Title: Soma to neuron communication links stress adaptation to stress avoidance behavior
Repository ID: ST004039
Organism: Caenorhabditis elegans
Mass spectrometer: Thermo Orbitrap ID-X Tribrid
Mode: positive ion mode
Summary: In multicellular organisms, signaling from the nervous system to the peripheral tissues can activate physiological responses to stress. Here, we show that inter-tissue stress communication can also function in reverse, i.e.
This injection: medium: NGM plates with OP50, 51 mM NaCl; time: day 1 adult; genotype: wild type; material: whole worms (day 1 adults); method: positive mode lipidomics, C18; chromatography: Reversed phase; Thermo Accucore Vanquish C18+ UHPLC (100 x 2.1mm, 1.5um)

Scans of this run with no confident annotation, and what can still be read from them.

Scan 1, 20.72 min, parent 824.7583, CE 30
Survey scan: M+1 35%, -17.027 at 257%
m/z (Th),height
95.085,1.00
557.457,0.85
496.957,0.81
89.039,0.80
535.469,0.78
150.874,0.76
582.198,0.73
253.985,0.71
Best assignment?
Ion formula probably C51H100NO6+. What was isolated is the M+2 isotope of that ion.

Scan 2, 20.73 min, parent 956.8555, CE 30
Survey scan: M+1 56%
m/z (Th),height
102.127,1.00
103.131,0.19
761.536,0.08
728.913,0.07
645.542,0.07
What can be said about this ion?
Ion formula probably C61H112NO6+. What was isolated is the M+2 isotope of that ion. Confidence 0.80.

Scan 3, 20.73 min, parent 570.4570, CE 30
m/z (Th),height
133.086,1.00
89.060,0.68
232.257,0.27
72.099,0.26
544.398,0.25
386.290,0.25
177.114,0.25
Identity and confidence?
Ion formula probably C29H64NO9+. Confidence 0.59.
Peak formulas, by exact mass: 177.114: C11H15NO+•; 133.086: C6H13O3+; 89.060: C4H9O2+

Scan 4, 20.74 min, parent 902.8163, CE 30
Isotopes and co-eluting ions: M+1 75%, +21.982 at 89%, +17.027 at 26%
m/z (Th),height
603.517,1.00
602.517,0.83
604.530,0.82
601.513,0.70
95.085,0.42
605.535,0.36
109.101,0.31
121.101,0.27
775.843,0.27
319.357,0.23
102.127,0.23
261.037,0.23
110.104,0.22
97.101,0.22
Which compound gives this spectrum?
The ion is C57H108NO6+.

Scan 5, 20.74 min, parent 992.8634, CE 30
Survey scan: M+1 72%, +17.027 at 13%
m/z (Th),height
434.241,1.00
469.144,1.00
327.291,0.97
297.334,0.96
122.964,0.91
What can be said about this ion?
Ion formula probably C64H114NO6+. Much of the strong signal is not assigned to this ion.

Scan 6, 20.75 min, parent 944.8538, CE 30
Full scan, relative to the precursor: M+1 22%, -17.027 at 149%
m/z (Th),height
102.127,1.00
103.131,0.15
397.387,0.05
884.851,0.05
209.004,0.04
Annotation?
Ion formula probably C60H112NO6+. What was isolated is the M+2 isotope of that ion. Confidence 0.86.

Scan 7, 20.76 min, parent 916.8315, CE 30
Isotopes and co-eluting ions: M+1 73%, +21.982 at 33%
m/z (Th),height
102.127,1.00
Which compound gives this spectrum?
Ion formula probably C58H110NO6+. Confidence 0.71.

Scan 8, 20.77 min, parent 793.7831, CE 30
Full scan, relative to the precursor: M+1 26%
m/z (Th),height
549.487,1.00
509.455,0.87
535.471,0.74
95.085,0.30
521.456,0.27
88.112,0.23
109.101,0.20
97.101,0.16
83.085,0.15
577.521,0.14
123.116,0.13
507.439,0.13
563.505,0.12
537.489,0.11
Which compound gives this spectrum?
Ion formula probably C51H102NO4+. What was isolated is the M+1 isotope of that ion.

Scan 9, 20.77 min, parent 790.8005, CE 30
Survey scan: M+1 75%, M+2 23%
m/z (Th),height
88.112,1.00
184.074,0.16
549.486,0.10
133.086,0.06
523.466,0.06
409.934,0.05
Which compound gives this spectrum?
Small ions: 133.086 C6H13O3+, 88.112 C5H14N+. No confident formula. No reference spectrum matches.

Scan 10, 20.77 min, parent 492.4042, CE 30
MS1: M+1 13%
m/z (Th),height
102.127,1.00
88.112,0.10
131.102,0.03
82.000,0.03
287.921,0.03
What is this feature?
Ion formula probably C30H54NO4+. Confidence 0.51.
Peak formulas, by exact mass: 102.127: C6H16N+; 88.112: C5H14N+

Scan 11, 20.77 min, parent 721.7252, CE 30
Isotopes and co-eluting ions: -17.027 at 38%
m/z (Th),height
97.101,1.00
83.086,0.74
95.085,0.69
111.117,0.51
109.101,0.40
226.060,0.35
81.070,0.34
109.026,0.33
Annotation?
Ion formula probably C47H94NO3+. What was isolated is the M+1 isotope of that ion. Confidence 0.84.

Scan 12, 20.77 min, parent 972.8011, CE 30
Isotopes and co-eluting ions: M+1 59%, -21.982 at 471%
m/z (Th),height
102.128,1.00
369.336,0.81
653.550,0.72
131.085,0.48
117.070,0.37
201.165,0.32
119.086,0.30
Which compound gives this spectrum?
Ion formula probably C63H106NO6+. Confidence 0.89.
Peak formulas, by exact mass: 653.550: C43H73O4+; 369.336: C23H45O3+; 131.085: C10H11+; 119.086: C9H11+; 117.070: C9H9+

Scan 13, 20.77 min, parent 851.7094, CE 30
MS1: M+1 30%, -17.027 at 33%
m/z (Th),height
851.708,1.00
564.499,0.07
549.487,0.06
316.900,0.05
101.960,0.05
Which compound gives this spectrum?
Ion formula probably C53H96NaO6+. This scan alone may not settle the call.

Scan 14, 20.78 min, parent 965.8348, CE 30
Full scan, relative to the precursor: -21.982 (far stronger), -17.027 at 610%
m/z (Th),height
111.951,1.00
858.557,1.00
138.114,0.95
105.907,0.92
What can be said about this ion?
Ion formula probably C62H110NO6+. What was isolated is the M+1 isotope of that ion.

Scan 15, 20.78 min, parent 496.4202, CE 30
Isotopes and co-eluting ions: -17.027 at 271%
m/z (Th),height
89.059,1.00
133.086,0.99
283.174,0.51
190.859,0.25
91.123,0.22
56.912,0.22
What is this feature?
C26H58NO7+; most likely C26H54O7 as [M+NH4]+. No structure assigned. Confidence 0.88.
Possible structures for C26H54O7 [M+NH4]+ (probability): 3,6,9,12,15,18-Hexaoxadotriacontan-1-ol, CCCCCCCCCCCCCCOCCOCCOCCOCCOCCOCCO (0.30); CCCCCCCCCCCCC(C)OCCOCCOCCOCCOCCOCCO (in silico) (0.07); something else (0.63)
Peak formulas, by exact mass: 283.174: C12H27O7+

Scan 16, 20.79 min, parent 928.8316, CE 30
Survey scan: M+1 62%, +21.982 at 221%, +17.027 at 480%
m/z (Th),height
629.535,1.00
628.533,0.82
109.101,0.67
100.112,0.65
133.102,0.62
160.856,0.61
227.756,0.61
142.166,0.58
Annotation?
Ion formula probably C59H110NO6+. Confidence 0.85.
Peak formulas, by exact mass: 629.535: C40H71NO4+•; 133.102: C10H13+; 109.101: C8H13+

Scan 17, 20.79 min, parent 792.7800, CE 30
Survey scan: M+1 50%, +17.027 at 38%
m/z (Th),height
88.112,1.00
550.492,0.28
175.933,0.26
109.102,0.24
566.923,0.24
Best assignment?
Ion formula probably C51H102NO4+. Confidence 0.82.
Peak formulas, by exact mass: 109.102: C8H13+

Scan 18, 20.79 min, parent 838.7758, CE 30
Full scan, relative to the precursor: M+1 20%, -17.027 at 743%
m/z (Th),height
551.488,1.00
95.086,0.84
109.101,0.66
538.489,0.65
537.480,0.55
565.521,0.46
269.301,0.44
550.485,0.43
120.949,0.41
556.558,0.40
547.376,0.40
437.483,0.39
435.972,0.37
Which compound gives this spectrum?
Ion formula probably C52H102NO6+. What was isolated is the M+2 isotope of that ion.

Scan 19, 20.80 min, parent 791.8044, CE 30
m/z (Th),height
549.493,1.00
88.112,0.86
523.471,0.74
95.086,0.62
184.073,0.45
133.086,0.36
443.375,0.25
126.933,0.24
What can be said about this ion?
Small ions: 133.086 C6H13O3+, 88.112 C5H14N+. Often a marker: 133.086 (polyethylene glycol unit); isomers are possible. No confident formula. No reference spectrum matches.

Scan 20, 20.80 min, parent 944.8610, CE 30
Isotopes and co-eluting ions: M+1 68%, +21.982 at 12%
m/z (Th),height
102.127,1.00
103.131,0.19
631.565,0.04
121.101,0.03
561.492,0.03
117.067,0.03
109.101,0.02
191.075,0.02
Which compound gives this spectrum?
Ion formula probably C60H114NO6+. This scan alone may not settle the call. Confidence 0.78.

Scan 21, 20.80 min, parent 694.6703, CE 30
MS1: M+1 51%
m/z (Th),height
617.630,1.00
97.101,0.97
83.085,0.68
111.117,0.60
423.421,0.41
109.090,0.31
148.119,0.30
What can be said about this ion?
Ion formula probably C44H88NO4+. This scan alone may not settle the call. Confidence 0.88.
Peak formulas, by exact mass: 111.117: C8H15+; 97.101: C7H13+; 83.085: C6H11+

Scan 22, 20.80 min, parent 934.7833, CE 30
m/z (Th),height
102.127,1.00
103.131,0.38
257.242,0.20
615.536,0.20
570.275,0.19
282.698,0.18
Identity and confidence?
Ion formula probably C60H104NO6+. This scan alone may not settle the call. Confidence 0.80. The spectrum may be mixed.
Peak formulas, by exact mass: 615.536: C43H69NO+•

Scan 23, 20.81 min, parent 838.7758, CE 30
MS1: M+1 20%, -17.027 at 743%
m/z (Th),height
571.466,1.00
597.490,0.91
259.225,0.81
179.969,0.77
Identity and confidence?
Ion formula probably C52H102NO6+. What was isolated is the M+2 isotope of that ion.

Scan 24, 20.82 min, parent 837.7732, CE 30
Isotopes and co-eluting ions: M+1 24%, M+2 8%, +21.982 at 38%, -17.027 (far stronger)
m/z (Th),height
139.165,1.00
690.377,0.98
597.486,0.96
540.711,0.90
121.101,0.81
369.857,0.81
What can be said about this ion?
Ion formula probably C52H102NO6+. What was isolated is the M+1 isotope of that ion.

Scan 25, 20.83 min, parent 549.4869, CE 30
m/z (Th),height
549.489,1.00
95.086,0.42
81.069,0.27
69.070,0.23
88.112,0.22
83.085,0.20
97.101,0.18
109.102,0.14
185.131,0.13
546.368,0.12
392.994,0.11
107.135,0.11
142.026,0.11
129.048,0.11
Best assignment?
Ion formula probably C35H65O4+. Confidence 0.86.
Peak formulas, by exact mass: 549.489: C35H65O4+ (precursor); 185.131: C14H17+; 142.026: C6H6O4+•; 109.102: C8H13+; 97.101: C7H13+; 95.086: C7H11+; 83.085: C6H11+; 81.069: C6H9+; 69.070: C5H9+

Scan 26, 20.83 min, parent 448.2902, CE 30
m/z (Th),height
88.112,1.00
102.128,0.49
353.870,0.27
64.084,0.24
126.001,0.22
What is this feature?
Small ions: 102.128 C6H16N+, 88.112 C5H14N+. Candidate ion formulas, none certain: C22H42NO8+ (54% of fragment height). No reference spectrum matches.

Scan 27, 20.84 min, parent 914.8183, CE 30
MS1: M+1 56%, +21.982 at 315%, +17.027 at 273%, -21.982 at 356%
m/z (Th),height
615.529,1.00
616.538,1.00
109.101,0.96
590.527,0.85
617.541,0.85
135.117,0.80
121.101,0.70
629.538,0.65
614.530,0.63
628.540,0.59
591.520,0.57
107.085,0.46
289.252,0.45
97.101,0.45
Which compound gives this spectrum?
Ion formula probably C58H108NO6+. Confidence 0.81.
Peak formulas, by exact mass: 628.540: C41H72O4+•; 591.520: C37H69NO4+•; 590.527: C38H70O4+•; 289.252: C20H33O+; 135.117: C10H15+; 121.101: C9H13+; 109.101: C8H13+; 107.085: C8H11+; 97.101: C7H13+

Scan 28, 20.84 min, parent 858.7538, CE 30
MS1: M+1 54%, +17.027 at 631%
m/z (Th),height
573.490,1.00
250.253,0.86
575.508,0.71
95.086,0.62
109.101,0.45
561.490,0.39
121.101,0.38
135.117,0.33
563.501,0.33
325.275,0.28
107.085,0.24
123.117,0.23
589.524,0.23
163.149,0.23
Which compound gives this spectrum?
The ion is C54H100NO6+. Class: Glycerolipids. Confidence 0.99.
Peak formulas, by exact mass: 563.501: C36H67O4+; 325.275: C23H35N+•; 250.253: C17H32N+; 163.149: C12H19+; 135.117: C10H15+; 123.117: C9H15+; 121.101: C9H13+; 109.101: C8H13+; 107.085: C8H11+; 95.086: C7H11+

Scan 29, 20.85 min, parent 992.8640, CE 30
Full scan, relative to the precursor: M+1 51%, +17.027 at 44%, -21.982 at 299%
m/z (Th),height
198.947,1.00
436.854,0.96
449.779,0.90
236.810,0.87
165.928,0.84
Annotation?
Ion formula probably C64H114NO6+. Much of the strong signal is not assigned to this ion.
